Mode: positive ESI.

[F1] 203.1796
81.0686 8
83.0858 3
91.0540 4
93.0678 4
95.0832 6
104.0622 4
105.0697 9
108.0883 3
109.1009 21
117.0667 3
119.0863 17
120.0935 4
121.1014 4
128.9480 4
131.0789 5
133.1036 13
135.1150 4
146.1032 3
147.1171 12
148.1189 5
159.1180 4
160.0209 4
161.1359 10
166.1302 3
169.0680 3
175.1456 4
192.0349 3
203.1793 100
The ion is C15H23+. This scan alone may not settle the call. Elutes at 21 s.

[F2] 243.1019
128.0624 6
131.0500 42 C9H7O+ (C6H8O2 lost)
145.0666 5
152.0344 3
153.0678 4
157.0655 4 C11H9O+ (C4H6O2 lost)
159.0432 18 C10H7O2+ (C5H8O lost)
165.0719 4
168.0602 4
172.0876 6
173.0591 8 C11H9O2+ (C4H6O lost)
175.0399 18
177.0586 4
185.0575 4
187.0394 21 C11H7O3+ (C4H8 lost)
189.0554 100 C11H9O3+ (C4H6 lost)
190.0578 14
197.0604 4
201.0551 18 C12H9O3+ (C3H6 lost)
203.0667 4
211.0766 7
213.0532 10
213.0920 4 C14H13O2+ (CH2O lost)
214.0591 6
215.0725 6
229.0509 4
229.0887 24
243.1021 97 C15H15O3+ (precursor)
The ion is C15H15O3+. This scan alone may not settle the call. Estimated probability 0.98. Elutes at 22 s.
Candidates, with the chance of each: Auraptenol, C=C(C)C(O)Cc1c(OC)ccc2ccc(=O)oc12 as [M+H-H2O]+, p=19% | Meranzin, COc1ccc2ccc(=O)oc2c1CC(O)C(C)(C)O as [M+H-2H2O]+, p=5% | other, p=76%

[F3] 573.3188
81.0313 26 C3H6NaO+
82.0340 3
95.0875 2
107.0878 3
125.0568 39 C5H10NaO2+
126.0615 3
163.1500 6
183.0989 5 C8H16NaO3+
203.1830 4
239.0686 6 C13H12NaO3+
243.1715 55 C15H24NaO+
244.1751 7
251.0631 2
255.0681 2
259.0953 2
261.1950 3
266.0817 2
271.0984 6
285.1053 2
313.1444 2
327.1612 21
328.1581 4
343.2253 5
345.2408 100
346.2435 25
347.2499 3
349.1425 66
350.1477 7
Best ion formula, uncertain: C34H46NaO6+. Estimated probability 0.57. Elutes at 23 s.

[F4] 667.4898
81.0313 17 C3H6NaO+
125.0577 22 C5H10NaO2+
126.0577 2
159.0415 2
163.1491 6
193.0952 2
203.1812 7
211.0752 3
243.1735 21 C17H23O+
244.1743 6
261.1811 3
307.0208 2
327.1567 11 C18H24NaO4+
345.2399 100 C20H34NaO3+
346.2458 26
347.2415 3
349.1401 27
350.1487 4
386.1175 2
Best ion formula, uncertain: C40H68NaO6+. Estimated probability 0.57. Elutes at 26 s.

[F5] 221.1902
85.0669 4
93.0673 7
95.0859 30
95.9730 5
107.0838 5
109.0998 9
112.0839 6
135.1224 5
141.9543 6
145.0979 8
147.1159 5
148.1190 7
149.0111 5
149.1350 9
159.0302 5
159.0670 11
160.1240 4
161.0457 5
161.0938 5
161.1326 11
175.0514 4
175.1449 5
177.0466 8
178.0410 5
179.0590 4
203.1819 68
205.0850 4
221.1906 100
The ion is C15H25O+. Elutes at 26 s.

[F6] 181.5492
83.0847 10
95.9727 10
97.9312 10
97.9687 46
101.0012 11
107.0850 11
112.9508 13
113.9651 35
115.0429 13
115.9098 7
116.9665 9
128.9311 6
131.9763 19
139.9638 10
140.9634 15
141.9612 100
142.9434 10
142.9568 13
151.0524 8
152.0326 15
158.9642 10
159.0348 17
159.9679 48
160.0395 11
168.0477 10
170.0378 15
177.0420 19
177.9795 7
Reads as inorganic or metal-containing ion. Estimated probability 0.80. Elutes at 34 s.

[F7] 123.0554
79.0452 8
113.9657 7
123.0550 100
Best ion formula, uncertain: C6H7N2O+. This scan alone may not settle the call. Elutes at 34 s.

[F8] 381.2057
106.0237 7
109.0999 8
155.0352 6
165.0750 6
173.0519 7
175.0525 7
201.0632 6
215.0650 6
243.0715 7
251.0738 12
253.9599 7
257.0788 18
258.0866 11
266.0748 6
267.2821 8
271.0921 11
286.0520 6
292.0721 6
313.1427 100 C19H21O4+ (C5H8 lost)
313.2046 8
314.1450 8
362.0518 9
364.1182 6
366.4440 7
371.1042 20
372.1154 6
379.2108 6
381.2041 17 C24H29O4+ (precursor)
Best ion formula, uncertain: C24H29O4+. This scan alone may not settle the call. Estimated probability 0.79. Elutes at 36 s.

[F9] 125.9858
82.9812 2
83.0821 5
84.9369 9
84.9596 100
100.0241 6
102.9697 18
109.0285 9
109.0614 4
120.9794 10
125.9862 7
Likely calcium adduct ion: CaC3H4NO2+. Estimated probability 0.65. Elutes at 38 s.

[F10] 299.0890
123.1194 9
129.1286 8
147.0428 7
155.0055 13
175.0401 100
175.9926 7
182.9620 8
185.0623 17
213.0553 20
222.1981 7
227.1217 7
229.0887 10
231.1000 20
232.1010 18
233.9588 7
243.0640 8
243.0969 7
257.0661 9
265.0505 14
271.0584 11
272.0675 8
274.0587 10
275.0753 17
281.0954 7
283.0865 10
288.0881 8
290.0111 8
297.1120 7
Best ion formula, uncertain: C15H16NaO5+. Elutes at 39 s.

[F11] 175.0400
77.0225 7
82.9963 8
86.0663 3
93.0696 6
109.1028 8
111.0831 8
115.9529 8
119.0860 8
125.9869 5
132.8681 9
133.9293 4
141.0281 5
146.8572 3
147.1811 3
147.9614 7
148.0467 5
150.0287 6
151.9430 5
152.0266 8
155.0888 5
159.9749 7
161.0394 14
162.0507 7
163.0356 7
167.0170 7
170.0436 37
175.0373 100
Fragments with one fitting formula: 77.0225 C2H5O3+. Elutes at 40 s.

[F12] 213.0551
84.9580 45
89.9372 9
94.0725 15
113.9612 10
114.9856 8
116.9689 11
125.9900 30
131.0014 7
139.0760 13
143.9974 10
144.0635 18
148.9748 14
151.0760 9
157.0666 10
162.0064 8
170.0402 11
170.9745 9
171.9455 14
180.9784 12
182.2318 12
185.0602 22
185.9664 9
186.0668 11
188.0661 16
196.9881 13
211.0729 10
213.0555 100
Best ion formula, uncertain: C13H9O3+. May be an in-source fragment. Some main peaks are unassigned, so the spectrum may be mixed. Elutes at 42 s.

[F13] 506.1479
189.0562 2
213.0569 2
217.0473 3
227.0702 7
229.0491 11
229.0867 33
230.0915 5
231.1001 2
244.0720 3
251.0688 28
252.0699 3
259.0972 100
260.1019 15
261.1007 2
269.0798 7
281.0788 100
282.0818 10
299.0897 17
Formula candidates: C18H29NNaO14+, score 0.09. Elutes at 42 s.

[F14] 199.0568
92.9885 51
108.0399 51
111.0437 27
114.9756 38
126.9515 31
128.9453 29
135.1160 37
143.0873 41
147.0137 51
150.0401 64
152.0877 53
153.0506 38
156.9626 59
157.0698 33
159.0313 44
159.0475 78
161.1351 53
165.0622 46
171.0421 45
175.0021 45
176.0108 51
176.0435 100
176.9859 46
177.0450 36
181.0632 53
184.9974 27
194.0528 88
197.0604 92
Losses from the precursor: CH2O2 to 153.0506. Elutes at 45 s.

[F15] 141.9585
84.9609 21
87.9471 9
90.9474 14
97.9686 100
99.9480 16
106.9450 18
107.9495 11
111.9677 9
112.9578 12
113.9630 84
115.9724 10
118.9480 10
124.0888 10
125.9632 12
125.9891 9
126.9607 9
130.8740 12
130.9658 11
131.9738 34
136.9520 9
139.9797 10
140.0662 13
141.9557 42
Reads as inorganic or metal-containing ion. Estimated probability 0.80. Elutes at 46 s.

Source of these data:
Instrument: maXis 4G
Method: maXis 4G LC-MS
Run type: blank
Project: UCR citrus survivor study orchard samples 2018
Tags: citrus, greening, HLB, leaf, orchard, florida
